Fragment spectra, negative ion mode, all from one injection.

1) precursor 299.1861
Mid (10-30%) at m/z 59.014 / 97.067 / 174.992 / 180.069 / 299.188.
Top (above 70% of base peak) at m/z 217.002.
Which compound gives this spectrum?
Best ion formula, uncertain: C16H27O5-. This ion alone may not settle the call. Some main peaks are unassigned, so the spectrum may be mixed. The spectrum may be mixed. Elutes at 27.8 min. Energy setting: 30.

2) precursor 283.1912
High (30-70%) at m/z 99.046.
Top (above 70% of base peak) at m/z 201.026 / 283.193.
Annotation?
Ion formula C16H27O4-; adduct and structure open. This scan alone may not settle the call. The spectrum may be mixed. Elutes at 27.8 min. Energy setting: 30.

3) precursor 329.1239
Mid (10-30%) at m/z 142.912 / 143.072 [C7H11O3-].
High (30-70%) at m/z 87.009 [C3H3O3-].
Top (above 70% of base peak) at m/z 59.014 [C2H3O2-].
Identity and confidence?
Best ion formula, uncertain: C15H21O8-. This scan alone may not settle the call. (p = 0.90) The spectrum may be mixed. Elutes at 27.8 min. Energy setting: 30.

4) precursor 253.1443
Mid (10-30%) at m/z 98.003 / 253.145 [C14H21O4- (precursor)].
Top (above 70% of base peak) at m/z 209.155 [C13H21O2- loss of CO2].
Which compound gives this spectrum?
Best ion formula, uncertain: C14H21O4-. This scan alone may not settle the call. (p = 0.89) The spectrum may be mixed. Elutes at 27.8 min. Energy setting: 30.

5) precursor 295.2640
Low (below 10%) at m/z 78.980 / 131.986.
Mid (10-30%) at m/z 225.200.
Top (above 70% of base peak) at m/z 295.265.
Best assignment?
Best ion formula, uncertain: C19H35O2-. This scan alone may not settle the call. Elutes at 27.8 min. Energy setting: 30.

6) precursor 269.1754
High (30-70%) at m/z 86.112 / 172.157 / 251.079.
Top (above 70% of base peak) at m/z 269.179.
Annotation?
Best ion formula, uncertain: C15H25O4-. This scan alone may not settle the call. The spectrum may be mixed. Elutes at 27.8 min. Energy setting: 30.

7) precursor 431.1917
Mid (10-30%) at m/z 155.127 / 181.859.
High (30-70%) at m/z 87.009 [C3H3O3-] / 143.071 [C7H11O3-].
Top (above 70% of base peak) at m/z 59.014 [C2H3O2-].
Identity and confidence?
Best ion formula, uncertain: C20H31O10-. (p = 0.86) The spectrum may be mixed. Elutes at 27.8 min. Energy setting: 30.

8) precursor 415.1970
Mid (10-30%) at m/z 87.009 [C3H3O3-] / 121.898 / 162.051.
Top (above 70% of base peak) at m/z 59.014 [C2H3O2-].
Identity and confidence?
Ion formula C20H31O9-; adduct and structure open. This scan alone may not settle the call. (p = 0.94) The spectrum may be mixed. Elutes at 27.8 min. Energy setting: 30.

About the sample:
Source: Caenorhabditis elegans
Mass spectrometer: Thermo Orbitrap ID-X Tribrid
Study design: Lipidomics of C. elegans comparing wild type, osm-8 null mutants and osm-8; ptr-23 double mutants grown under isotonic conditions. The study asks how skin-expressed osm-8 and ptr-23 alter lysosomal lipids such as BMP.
Sample metadata: material: whole worms (day 1 adults); genotype: wild type; medium: NGM plates with OP50, 51 mM NaCl; time: day 1 adult; method: negative mode lipidomics, C18
Dataset: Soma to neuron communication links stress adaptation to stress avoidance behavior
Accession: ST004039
